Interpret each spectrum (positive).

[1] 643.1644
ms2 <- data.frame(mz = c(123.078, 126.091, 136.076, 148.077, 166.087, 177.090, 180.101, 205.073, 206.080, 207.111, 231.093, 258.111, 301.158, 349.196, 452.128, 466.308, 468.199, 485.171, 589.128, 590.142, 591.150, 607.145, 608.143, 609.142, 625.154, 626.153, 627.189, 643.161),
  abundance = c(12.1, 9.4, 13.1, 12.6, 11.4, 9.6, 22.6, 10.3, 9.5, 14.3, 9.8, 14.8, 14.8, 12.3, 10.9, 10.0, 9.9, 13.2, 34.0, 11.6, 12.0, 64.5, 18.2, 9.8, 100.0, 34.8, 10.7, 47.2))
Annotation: Neutral losses: H2O to 625.154, 2 H2O to 607.145. Formula: undetermined. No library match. tR 343 s.

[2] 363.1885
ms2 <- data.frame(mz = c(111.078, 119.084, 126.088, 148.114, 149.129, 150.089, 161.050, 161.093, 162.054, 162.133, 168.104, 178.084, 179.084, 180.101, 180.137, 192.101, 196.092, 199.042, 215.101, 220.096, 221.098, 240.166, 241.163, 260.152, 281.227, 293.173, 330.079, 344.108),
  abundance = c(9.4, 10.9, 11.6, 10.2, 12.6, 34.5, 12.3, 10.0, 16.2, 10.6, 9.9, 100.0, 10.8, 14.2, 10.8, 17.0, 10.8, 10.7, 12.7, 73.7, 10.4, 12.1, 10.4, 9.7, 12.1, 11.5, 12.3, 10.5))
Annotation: Tentative composition C19H27N2O5+. This scan alone may not settle the call. Estimated probability 0.89. tR 336 s.
Peak assignments: 111.078 C7H11O+ | 119.084 C9H11+ | 150.089 C9H12NO+ | 162.054 C9H8NO2+ | 178.084 C10H12NO2+ | 179.084 C14H11+ | 180.101 C10H14NO2+ | 180.137 C11H18NO+ | 192.101 C11H14NO2+ | 215.101 C9H15N2O4+ | 220.096 C12H14NO3+ | 293.173 C17H25O4+ (C2H2N2O lost)

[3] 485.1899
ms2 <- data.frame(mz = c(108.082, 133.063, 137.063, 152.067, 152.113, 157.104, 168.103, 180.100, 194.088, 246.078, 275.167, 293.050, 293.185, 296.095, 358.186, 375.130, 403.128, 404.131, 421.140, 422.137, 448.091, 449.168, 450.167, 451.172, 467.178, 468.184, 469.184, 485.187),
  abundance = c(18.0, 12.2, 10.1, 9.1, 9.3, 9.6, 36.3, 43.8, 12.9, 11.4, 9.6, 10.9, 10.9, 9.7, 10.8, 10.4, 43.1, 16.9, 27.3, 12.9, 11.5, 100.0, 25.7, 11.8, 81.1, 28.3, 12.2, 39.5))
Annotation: Neutral losses: H2O to 467.178, 2 H2O to 449.168. Formula: undetermined. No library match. tR 335 s.

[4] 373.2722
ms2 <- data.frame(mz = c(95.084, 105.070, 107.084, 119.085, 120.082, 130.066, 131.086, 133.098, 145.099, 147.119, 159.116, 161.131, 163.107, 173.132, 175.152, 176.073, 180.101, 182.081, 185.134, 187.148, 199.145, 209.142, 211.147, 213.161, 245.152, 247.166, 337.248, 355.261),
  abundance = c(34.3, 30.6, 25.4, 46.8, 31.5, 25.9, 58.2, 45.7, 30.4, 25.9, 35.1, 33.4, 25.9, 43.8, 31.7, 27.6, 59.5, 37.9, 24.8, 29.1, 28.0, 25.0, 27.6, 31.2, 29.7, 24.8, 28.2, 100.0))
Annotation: Neutral losses: H2O to 355.261. Low-mass fragments fit 105.070 C8H9+. Formula: undetermined. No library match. tR 349 s.

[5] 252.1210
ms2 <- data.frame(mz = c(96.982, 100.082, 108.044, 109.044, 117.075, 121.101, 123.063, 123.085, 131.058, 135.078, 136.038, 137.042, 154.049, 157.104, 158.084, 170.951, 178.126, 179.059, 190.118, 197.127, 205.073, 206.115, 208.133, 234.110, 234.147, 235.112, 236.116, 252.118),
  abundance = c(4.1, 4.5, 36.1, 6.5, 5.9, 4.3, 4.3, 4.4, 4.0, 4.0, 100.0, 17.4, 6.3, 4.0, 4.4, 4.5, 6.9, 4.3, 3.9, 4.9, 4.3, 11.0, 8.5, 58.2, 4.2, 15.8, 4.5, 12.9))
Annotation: Ion C13H18NO4+, likely [M+H]+ of C13H17NO4; structure open. Class: Benzene and substituted derivatives. Estimated probability 0.94. tR 358 s.
Structure candidates for C13H17NO4 [M+H]+, most likely first: 18% 2-hydroxy-5-(3-methylpentanoylamino)benzoic acid, CCC(C)CC(=O)Nc1ccc(O)c(C(=O)O)c1 | 14% 5-(hexanoylamino)-2-hydroxybenzoic acid, CCCCCC(=O)Nc1ccc(O)c(C(=O)O)c1 | 68% other
Peak assignments: 108.044 C6H6NO+ | 121.101 C9H13+ | 136.038 C7H6NO2+ | 154.049 C7H8NO3+ (C6H10O lost) | 206.115 C12H16NO2+ (CH2O2 lost) | 208.133 C12H18NO2+ (CO2 lost) | 234.110 C13H16NO3+ (H2O lost)

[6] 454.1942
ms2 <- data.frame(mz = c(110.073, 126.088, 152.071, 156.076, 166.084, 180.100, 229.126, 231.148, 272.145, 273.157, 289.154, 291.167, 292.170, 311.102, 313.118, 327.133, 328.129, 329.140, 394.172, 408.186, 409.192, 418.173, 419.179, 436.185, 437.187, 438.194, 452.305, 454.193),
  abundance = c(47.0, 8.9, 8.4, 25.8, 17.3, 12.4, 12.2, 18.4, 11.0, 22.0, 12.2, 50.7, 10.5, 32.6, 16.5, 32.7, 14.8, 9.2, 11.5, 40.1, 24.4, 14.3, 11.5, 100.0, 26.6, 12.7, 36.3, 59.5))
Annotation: Neutral losses: H2O to 436.185, 2 H2O to 418.173, CH2O2 to 408.186, C2H4O2 to 394.172. Ranked ion formulas (unconfirmed): C22H29N3NaO6+ (94% of fragment height). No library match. tR 341 s.

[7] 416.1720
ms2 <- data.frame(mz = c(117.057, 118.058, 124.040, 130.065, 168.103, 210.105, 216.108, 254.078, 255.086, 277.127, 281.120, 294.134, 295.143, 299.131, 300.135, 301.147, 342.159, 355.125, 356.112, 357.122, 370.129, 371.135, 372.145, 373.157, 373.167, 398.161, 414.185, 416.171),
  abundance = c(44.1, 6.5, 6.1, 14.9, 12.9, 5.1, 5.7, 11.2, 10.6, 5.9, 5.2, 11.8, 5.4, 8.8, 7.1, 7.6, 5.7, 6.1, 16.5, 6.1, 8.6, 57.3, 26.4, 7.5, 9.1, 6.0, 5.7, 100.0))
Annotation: Neutral losses: H2O to 398.161, HNCO to 373.167, C2H6O to 370.129. Low-mass fragments fit 130.065 C9H8N+, 124.040 C6H6NO2+. Possible markers: 130.065 (indole methylene). Formula: undetermined. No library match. tR 368 s.

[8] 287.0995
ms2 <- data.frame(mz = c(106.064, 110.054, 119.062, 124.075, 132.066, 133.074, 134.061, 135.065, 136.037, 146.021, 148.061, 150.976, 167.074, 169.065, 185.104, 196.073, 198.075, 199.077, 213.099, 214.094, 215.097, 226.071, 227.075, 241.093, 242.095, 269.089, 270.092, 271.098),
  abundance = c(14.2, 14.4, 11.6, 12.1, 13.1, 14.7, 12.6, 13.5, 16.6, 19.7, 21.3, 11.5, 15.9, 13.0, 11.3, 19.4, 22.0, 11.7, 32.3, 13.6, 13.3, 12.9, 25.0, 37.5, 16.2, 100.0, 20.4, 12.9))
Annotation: Neutral losses: H2O to 269.089, CH2O2 to 241.093, C2H2O3 to 213.099. Ranked ion formulas (unconfirmed): C13H16N2NaO4+ (73% of fragment height). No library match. tR 341 s.

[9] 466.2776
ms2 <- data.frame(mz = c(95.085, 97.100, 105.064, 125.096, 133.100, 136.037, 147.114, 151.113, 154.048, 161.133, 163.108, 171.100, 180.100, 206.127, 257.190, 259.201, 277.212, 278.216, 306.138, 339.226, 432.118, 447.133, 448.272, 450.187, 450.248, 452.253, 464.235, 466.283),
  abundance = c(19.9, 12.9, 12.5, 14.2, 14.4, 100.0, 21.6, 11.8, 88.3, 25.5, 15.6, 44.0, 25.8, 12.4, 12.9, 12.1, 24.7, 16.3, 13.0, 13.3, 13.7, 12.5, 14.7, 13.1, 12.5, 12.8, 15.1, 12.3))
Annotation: Tentative composition C25H40NO7+. Estimated probability 0.60. tR 358 s.
Peak assignments: 95.085 C7H11+ | 97.100 C7H13+ | 125.096 C8H13O+ | 133.100 C10H13+ | 136.037 C7H6NO2+ | 154.048 C7H8NO3+ | 161.133 C12H17+ | 171.100 C9H15O3+ | 180.100 C10H14NO2+ | 257.190 C18H25O+ | 277.212 C18H29O2+ | 450.248 C24H36NO7+ (CH4 lost) | 466.283 C25H40NO7+ (precursor)

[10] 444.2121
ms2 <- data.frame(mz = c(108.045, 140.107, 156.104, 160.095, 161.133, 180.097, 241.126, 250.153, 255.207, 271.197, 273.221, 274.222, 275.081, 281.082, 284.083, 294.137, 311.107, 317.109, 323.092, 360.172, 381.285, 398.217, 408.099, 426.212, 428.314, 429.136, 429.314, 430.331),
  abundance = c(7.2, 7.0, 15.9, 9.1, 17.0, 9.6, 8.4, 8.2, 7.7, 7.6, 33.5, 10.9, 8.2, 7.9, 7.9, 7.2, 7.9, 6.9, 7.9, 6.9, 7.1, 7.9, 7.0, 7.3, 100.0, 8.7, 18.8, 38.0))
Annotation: Formula: undetermined. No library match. tR 334 s.

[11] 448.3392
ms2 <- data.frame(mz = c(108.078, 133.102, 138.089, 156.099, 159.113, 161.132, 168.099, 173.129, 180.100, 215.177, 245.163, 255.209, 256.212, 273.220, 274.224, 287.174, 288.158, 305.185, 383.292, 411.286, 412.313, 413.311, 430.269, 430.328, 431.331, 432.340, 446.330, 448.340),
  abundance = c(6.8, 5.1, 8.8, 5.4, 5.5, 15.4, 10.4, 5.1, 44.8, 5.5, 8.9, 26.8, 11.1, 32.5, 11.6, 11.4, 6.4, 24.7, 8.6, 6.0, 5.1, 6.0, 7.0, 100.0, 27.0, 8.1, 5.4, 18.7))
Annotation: Ion formula C27H46NO4+; adduct and structure open. This scan alone may not settle the call. Estimated probability 0.98. tR 360 s.
Peak assignments: 133.102 C10H13+ | 138.089 C8H12NO+ | 161.132 C12H17+ | 180.100 C10H14NO2+ | 215.177 C16H23+ | 255.209 C19H27+ | 273.220 C19H29O+ | 383.292 C26H39O2+ (CH7NO2 lost) | 430.328 C27H44NO3+ (H2O lost) | 448.340 C27H46NO4+ (precursor)

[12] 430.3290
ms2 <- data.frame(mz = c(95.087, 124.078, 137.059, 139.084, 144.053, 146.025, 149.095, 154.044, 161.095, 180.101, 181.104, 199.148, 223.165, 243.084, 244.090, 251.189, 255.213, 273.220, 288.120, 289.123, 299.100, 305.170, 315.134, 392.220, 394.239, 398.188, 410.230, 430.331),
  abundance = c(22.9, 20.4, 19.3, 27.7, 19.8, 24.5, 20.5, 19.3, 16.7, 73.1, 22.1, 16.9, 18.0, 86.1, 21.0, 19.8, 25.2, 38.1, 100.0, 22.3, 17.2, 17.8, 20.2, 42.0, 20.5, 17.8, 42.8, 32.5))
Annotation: Tentative composition C27H44NO3+. This scan alone may not settle the call. Much of the strong signal is not assigned to this ion. tR 369 s.

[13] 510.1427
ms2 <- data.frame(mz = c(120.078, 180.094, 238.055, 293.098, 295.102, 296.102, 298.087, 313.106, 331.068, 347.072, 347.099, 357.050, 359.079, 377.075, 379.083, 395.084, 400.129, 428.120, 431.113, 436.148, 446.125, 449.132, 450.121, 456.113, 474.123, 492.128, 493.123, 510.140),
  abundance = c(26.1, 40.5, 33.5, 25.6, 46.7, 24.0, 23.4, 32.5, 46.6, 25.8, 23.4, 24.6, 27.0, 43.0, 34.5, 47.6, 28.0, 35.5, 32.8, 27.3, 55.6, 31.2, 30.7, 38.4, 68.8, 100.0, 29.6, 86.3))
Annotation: Neutral losses: H2O to 492.128, 2 H2O to 474.123, 3 H2O to 456.113, CH2O2 + H2O to 446.125. Formula: undetermined. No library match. tR 337 s.

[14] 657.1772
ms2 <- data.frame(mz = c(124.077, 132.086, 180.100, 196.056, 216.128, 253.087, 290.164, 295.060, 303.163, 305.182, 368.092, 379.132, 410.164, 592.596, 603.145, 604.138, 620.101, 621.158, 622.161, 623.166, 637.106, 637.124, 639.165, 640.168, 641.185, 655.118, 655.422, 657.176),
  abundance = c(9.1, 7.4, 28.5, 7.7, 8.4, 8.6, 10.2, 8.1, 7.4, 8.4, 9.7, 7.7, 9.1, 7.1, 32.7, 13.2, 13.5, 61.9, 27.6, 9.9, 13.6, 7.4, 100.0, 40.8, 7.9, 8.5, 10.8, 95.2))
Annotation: Neutral losses: H2O to 639.165, 2 H2O to 621.158, 3 H2O to 603.145. Formula: undetermined. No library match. tR 354 s.

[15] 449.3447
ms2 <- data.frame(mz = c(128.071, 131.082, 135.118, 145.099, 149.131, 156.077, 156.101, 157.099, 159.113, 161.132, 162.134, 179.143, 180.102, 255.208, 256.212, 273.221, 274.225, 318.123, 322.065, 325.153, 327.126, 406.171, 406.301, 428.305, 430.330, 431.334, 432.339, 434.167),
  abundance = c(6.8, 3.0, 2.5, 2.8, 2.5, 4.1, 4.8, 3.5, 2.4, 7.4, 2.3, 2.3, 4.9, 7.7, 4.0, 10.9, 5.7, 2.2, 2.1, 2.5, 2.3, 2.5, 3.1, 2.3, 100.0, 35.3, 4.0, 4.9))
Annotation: Ion formula C27H46NO4+; adduct and structure open. What was isolated is the M+1 isotope of that ion. Estimated probability 0.93. tR 344 s.

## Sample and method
Source: Homo sapiens
Acquired on: maXis
Study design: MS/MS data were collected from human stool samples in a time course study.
Method: maXis instrument, MS/MS
Material: stool
Study: Human Stool Study from Human Stool
